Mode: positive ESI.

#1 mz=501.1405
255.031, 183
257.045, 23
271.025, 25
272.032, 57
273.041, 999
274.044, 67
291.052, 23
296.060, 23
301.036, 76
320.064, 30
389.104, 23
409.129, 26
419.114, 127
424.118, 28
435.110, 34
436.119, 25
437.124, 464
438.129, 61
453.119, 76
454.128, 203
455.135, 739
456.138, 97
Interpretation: Precursor loses CH2O2 to 455.135, CH2O2 + H2O to 437.124. Formula: undetermined. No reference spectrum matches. It comes off at 1.5 min.

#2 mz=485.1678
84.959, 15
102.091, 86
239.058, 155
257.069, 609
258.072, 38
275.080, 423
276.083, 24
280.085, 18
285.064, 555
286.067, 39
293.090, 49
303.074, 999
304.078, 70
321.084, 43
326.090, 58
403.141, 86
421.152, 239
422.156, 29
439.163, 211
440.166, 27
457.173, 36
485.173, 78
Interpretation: Precursor loses CH2O2 to 439.163, CH2O2 + H2O to 421.152. By mass alone: 102.091 C5H12NO+. Formula: undetermined. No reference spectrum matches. It comes off at 1.5 min.

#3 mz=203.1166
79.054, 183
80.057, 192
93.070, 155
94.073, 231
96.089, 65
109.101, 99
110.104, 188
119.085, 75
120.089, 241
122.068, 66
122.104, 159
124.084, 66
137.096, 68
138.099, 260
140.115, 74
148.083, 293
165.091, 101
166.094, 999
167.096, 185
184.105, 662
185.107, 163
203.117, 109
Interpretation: Ion formula probably C12H15N2O+. A better scan would help confirm this. Some main peaks are unassigned, so the spectrum may be mixed. It comes off at 1.5 min.

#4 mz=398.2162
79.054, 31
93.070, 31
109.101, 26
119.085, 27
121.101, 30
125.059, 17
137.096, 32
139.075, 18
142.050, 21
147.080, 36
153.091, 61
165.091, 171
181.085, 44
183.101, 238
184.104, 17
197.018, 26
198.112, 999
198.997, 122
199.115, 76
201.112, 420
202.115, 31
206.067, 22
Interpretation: Ion formula probably C20H32NO7+. It comes off at 1.5 min.
Fragment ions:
  201.112 C10H17O4+
  198.112 C10H16NO3+
  183.101 C10H15O3+
  181.085 C10H13O3+
  165.091 C10H13O2+
  153.091 C9H13O2+

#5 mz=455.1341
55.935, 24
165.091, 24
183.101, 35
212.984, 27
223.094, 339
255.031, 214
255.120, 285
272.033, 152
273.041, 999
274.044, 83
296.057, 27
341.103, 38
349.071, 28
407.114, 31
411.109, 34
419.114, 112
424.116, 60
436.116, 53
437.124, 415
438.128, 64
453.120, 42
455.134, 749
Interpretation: Precursor loses H2O to 437.124, 2 H2O to 419.114. Formula: undetermined. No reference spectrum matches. It comes off at 1.6 min.

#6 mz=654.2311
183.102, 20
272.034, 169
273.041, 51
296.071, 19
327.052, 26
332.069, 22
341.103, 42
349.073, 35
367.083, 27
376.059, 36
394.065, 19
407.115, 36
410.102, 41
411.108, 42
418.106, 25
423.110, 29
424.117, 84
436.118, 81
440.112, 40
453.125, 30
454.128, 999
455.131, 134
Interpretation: Ranked ion formulas (unconfirmed): C37H36NO10+ 0.30. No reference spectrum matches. It comes off at 1.6 min.

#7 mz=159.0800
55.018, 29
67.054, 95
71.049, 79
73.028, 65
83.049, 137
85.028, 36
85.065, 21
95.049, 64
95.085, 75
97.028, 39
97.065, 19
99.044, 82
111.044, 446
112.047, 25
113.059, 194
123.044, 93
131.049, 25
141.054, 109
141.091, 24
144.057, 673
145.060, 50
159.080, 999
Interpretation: Ion C11H11O+, likely [M+H]+ of C11H10O; structure open. It comes off at 1.6 min.

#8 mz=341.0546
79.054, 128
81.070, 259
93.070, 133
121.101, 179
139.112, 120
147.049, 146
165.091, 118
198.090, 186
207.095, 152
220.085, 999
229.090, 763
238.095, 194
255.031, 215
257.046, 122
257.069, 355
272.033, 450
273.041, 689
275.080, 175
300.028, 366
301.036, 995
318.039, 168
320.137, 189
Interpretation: Probably not a sample metabolite as such: calcium adduct ion, CaC14H16NO5Na+. It comes off at 1.7 min.

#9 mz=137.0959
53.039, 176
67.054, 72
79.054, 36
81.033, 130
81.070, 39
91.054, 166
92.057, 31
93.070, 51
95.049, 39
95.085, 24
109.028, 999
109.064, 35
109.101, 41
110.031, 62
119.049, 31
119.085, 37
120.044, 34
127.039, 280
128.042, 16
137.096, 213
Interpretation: The ion is C9H13O+. It comes off at 1.7 min.

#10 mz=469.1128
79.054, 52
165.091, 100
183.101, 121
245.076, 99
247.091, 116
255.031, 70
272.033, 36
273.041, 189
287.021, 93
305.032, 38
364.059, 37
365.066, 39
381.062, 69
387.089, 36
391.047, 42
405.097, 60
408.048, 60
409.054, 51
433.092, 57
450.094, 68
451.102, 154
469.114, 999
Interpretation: Precursor loses H2O to 451.102, 2 H2O to 433.092, CH2O2 + H2O to 405.097. Ranked ion formulas (unconfirmed): C25H17N4O6+ 0.54; C22H23ClN2NaO6+ 0.23. Top candidate: [M+H]+ of C25H16N4O6. If C25H17N4O6+: fragment formulas: 451.102 C25H15N4O5+, 433.092 C25H13N4O4+, 405.097 C24H13N4O3+, 79.054 C6H7+. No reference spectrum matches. It comes off at 1.7 min.

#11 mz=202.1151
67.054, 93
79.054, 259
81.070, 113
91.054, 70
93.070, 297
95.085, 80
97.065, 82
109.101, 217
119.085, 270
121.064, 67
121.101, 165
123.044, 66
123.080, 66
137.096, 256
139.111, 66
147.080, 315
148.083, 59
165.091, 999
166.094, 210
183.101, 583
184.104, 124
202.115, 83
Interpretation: Ion C10H17O4+, likely [M+H]+ of C10H16O4; structure open. The selected precursor is its M+1 isotope peak. It comes off at 1.7 min.

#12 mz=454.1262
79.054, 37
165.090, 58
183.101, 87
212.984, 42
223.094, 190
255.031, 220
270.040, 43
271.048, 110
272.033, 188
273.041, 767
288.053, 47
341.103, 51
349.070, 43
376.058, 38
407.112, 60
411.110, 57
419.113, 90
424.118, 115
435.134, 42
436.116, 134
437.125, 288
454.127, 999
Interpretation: Precursor loses H2O to 436.116. Ranked ion formulas (unconfirmed): C19H24N3O8S+ 0.32. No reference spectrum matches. It comes off at 1.7 min.

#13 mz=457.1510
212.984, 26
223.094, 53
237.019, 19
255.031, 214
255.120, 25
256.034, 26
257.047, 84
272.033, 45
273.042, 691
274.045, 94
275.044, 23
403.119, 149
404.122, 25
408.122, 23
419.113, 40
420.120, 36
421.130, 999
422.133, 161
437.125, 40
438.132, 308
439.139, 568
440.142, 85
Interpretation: Precursor loses 2 H2O to 421.130, 3 H2O to 403.119. Formula: undetermined. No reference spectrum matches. It comes off at 1.8 min.

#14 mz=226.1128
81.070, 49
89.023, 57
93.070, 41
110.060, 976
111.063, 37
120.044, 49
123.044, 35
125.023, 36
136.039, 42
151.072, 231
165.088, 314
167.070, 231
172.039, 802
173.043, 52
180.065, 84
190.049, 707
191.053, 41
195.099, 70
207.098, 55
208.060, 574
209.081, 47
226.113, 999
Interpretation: Formula: undetermined. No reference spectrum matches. It comes off at 1.8 min.

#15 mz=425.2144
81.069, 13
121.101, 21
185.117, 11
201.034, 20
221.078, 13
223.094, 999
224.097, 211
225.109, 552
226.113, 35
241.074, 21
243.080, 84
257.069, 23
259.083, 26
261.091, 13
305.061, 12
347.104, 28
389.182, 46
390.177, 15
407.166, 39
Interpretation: Ion formula probably C20H34NaO8+. It comes off at 1.8 min.
Fragment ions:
  225.109 C10H18NaO4+
  223.094 C10H16NaO4+

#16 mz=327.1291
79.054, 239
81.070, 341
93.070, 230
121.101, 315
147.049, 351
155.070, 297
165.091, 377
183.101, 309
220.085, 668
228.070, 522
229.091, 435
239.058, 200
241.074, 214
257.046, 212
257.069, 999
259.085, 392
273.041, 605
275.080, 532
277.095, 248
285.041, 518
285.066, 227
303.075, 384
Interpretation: By mass alone: 93.070 C7H9+, 81.070 C6H9+, 79.054 C6H7+. Formula: undetermined. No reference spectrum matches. It comes off at 1.8 min.

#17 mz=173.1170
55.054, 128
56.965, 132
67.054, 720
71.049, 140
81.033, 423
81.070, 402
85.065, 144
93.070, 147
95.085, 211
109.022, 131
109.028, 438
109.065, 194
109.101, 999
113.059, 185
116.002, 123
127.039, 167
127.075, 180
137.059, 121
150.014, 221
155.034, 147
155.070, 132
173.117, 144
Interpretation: Precursor loses C2H6O to 127.075, CH2O2 + H2O to 109.101. By mass alone: 127.075 C7H11O2+, 113.059 C6H9O2+, 109.101 C8H13+, 95.085 C7H11+, 85.065 C5H9O+, 81.070 C6H9+, 71.049 C4H7O+, 67.054 C5H7+, 55.054 C4H7+. Formula: undetermined. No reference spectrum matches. It comes off at 1.8 min.

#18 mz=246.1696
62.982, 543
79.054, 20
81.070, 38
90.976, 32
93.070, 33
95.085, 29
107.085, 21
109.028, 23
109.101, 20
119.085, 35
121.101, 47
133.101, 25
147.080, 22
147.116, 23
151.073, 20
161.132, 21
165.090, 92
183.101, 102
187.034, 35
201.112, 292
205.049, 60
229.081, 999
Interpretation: Ion C12H24NO4+, likely [M+NH4]+ of C12H20O4; structure open. Some main peaks are unassigned, so the spectrum may be mixed. It comes off at 1.8 min.

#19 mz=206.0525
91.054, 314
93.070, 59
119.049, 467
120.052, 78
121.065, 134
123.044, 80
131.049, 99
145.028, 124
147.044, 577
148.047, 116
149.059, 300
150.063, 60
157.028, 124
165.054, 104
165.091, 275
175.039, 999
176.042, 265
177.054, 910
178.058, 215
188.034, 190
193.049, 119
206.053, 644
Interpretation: The ion is C11H9O4+. The selected precursor is its M+1 isotope peak. It comes off at 1.8 min.

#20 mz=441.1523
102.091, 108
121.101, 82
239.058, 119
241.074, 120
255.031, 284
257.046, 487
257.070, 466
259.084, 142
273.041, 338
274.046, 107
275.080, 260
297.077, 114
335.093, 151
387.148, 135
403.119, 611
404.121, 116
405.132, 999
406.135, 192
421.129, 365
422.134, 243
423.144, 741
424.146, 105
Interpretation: Precursor loses 2 H2O to 405.132. By mass alone: 102.091 C5H12NO+. Formula: undetermined. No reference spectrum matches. It comes off at 1.9 min.

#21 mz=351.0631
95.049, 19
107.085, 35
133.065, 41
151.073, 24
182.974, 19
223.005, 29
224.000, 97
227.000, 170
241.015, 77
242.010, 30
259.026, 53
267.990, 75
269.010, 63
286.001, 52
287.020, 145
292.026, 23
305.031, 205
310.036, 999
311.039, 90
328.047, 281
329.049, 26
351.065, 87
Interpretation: Probably not a sample metabolite as such: iron adduct ion, FeC14H19N2O5+. It comes off at 1.9 min.

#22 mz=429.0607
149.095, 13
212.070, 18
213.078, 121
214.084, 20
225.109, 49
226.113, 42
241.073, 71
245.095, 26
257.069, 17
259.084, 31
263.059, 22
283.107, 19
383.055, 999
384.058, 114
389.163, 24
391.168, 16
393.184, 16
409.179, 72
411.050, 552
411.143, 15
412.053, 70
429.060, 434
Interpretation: Precursor loses H2O to 411.050, CH2O2 to 383.055. Formula: undetermined. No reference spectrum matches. It comes off at 2.0 min.

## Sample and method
Organism or sample type: Alternaria
MS platform: Q Exactive
Preparation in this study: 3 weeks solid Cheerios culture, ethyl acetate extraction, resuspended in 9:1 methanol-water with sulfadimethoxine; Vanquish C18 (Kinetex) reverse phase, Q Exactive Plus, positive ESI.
This injection: method: C18 reverse phase, positive ESI, Q Exactive; extract: ethyl acetate; material: fungal culture extract; time: 3 weeks
Title: Chemical and Genetic Fungal Diversity
